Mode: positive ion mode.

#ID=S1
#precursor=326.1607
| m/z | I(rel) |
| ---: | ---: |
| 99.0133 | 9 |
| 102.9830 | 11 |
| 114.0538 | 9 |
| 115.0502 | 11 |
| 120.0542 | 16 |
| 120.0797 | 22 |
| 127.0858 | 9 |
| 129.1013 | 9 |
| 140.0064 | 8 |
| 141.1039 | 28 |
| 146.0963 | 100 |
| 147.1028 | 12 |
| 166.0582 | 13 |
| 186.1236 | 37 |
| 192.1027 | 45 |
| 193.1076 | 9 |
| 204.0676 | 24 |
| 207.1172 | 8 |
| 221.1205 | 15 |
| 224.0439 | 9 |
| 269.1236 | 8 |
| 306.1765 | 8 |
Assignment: Best ion formula, uncertain: C16H24NO6+. A better scan would help confirm this. Retention 45 s.

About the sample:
Organism: Mus musculus
Acquired on: impact
Study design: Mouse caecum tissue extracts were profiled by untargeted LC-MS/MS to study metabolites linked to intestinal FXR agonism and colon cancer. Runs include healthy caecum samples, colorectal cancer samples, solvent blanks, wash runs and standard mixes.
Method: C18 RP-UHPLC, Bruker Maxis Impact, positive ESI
Extract: methanol-water (1:1)
Health: healthy
Material: caecum tissue
Project: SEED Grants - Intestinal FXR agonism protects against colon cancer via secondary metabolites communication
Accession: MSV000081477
